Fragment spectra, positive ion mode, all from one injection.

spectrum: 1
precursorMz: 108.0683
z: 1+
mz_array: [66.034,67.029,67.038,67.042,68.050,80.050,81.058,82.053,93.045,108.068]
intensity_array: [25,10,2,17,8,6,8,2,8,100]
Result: Precursor loses HCN to 81.058. By mass alone: 93.045 C5H5N2+, 67.029 C3H3N2+, 66.034 C4H4N+. Eluted at 8.1 min.

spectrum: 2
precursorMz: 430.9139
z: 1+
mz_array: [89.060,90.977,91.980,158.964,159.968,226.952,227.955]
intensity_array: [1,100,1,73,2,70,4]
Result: Reads as salt cluster ion (C6H6O12Na7+). Estimated probability 0.84. Eluted at 8.2 min.

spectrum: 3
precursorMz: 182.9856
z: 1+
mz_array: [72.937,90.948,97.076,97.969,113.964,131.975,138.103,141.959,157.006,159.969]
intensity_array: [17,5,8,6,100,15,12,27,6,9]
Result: Likely inorganic or metal-containing ion. Estimated probability 0.80. Eluted at 8.2 min.

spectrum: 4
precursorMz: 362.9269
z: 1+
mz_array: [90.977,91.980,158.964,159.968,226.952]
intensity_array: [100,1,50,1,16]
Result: Reads as salt cluster ion (C5H5O10Na6+). Estimated probability 0.94. Eluted at 8.2 min.

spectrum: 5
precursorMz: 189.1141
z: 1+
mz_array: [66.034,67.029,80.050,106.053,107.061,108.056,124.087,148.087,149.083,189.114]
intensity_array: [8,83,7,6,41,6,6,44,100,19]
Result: Ion formula probably C10H13N4+. Possibly formed in the source. Estimated probability 0.75. Eluted at 8.2 min.

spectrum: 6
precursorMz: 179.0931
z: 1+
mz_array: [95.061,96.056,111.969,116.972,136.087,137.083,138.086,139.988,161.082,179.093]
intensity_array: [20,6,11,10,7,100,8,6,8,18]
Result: Precursor loses C2H2O to 137.083. Fragments: 137.083 C6H9N4+, 95.061 C5H7N2+. C8H11N4O+; most likely C8H10N4O as [M+H]+. No structure assigned. Estimated probability 0.84. Eluted at 8.2 min.

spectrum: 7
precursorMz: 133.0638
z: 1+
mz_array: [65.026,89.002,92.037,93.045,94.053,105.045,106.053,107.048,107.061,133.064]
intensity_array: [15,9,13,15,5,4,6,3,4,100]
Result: Precursor loses HCN to 106.053. By mass alone: 105.045 C6H5N2+, 93.045 C5H5N2+. Eluted at 8.2 min.

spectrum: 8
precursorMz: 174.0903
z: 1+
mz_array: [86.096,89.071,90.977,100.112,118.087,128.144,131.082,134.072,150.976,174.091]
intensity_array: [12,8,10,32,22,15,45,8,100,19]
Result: By mass alone: 134.072 C7H8N3+, 100.112 C6H14N+, 86.096 C5H12N+. Eluted at 8.3 min.

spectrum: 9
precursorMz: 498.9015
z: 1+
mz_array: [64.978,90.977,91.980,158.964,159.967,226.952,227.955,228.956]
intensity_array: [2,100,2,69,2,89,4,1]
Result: Reads as salt cluster ion (C7H3O10F6Na6+). Estimated probability 0.96. Eluted at 8.4 min.

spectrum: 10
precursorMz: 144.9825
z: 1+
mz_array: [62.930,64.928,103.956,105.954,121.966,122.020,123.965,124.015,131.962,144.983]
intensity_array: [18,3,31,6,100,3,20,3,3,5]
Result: Likely inorganic or metal-containing ion. Estimated probability 0.80. Eluted at 8.4 min.

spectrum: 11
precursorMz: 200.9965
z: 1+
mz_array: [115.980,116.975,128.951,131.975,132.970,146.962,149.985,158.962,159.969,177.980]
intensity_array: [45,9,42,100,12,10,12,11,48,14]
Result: Likely inorganic or metal-containing ion. Estimated probability 0.80. Eluted at 8.5 min.

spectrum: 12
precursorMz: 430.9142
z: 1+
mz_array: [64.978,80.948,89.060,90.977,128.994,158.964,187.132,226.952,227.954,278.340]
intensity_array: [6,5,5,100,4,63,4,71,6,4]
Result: Reads as salt cluster ion (C6H6O12Na7+). Estimated probability 0.84. Eluted at 8.5 min.

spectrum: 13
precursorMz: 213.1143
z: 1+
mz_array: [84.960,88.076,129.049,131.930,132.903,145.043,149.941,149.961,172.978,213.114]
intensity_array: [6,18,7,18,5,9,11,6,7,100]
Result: No annotation. Eluted at 8.5 min.

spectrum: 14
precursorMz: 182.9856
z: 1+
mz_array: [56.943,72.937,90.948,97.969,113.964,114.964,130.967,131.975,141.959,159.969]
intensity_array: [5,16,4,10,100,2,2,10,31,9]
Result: Likely inorganic or metal-containing ion. Estimated probability 0.80. Eluted at 8.5 min.

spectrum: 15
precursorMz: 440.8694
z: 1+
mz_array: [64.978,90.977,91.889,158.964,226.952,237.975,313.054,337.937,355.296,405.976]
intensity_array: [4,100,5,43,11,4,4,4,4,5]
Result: Likely inorganic or metal-containing ion. Estimated probability 0.80. Eluted at 8.5 min.

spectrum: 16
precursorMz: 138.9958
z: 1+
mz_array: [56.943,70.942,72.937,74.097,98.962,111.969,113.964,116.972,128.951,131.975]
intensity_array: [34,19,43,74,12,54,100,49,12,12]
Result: Likely inorganic or metal-containing ion. Estimated probability 0.80. Eluted at 8.5 min.

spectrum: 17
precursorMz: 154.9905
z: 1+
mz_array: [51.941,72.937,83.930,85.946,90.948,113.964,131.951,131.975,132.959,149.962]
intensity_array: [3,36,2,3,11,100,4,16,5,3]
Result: Likely inorganic or metal-containing ion. Estimated probability 0.80. Eluted at 8.6 min.

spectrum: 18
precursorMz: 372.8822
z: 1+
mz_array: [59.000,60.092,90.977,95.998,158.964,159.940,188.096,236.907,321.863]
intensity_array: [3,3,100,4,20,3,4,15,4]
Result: Likely inorganic or metal-containing ion. Estimated probability 0.80. Eluted at 8.6 min.

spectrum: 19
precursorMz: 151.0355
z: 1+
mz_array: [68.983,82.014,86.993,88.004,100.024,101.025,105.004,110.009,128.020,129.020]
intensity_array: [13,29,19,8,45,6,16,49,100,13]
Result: Reads as magnesium adduct ion (MgC5H7N2O2+). Estimated probability 0.79. Eluted at 8.6 min.

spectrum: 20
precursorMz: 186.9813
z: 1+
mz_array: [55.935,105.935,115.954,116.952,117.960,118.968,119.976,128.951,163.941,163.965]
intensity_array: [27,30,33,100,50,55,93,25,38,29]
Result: Likely inorganic or metal-containing ion. Estimated probability 0.80. Eluted at 8.6 min.

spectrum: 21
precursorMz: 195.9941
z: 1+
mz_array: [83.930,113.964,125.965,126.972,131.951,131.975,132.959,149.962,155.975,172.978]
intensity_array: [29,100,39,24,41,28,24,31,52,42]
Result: Likely inorganic or metal-containing ion. Estimated probability 0.80. Eluted at 8.6 min.

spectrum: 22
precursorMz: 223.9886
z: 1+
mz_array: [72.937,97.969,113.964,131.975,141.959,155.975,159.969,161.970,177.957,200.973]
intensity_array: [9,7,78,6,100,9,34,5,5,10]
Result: Likely inorganic or metal-containing ion. Estimated probability 0.80. Eluted at 8.6 min.

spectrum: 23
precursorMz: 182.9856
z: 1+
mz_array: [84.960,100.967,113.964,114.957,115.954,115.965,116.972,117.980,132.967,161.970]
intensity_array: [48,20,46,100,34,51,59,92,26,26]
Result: Likely inorganic or metal-containing ion. Estimated probability 0.80. Eluted at 8.6 min.

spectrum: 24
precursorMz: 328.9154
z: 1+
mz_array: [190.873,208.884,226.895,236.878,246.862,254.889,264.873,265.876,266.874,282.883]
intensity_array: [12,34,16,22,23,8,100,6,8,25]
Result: Likely inorganic or metal-containing ion. Estimated probability 0.80. Eluted at 8.6 min.

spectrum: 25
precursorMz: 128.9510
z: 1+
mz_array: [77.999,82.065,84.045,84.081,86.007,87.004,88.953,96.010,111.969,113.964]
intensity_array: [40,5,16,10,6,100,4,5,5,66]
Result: No confident match or formula. Eluted at 8.6 min.

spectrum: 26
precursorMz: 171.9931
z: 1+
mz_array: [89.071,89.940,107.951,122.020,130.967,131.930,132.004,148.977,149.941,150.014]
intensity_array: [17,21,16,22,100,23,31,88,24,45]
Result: Likely inorganic or metal-containing ion. Estimated probability 0.80. Eluted at 8.6 min.

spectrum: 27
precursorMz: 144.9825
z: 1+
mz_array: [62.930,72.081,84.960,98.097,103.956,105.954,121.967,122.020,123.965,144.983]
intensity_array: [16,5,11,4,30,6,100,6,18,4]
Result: Likely inorganic or metal-containing ion. Estimated probability 0.80. Eluted at 8.7 min.

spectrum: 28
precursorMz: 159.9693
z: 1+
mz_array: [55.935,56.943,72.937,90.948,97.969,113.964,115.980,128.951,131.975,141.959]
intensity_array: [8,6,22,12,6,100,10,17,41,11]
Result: Likely inorganic or metal-containing ion. Estimated probability 0.80. Eluted at 8.7 min.

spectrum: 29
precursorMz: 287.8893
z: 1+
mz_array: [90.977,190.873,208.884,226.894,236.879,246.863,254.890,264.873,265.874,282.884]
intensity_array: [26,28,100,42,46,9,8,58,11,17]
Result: Likely inorganic or metal-containing ion. Estimated probability 0.80. Eluted at 8.7 min.

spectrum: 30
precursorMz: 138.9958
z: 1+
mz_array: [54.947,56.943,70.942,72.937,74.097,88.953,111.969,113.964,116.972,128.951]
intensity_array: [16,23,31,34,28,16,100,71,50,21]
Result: Likely inorganic or metal-containing ion. Estimated probability 0.80. Eluted at 8.7 min.

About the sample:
Organism or sample type: Homo sapiens
Mass spectrometer: Q Exactive
Treatment: omnivore diet
Material form: lyophilized
Method: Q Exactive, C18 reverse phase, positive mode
Extract: methanol-water (1:1)
Material: feces
Data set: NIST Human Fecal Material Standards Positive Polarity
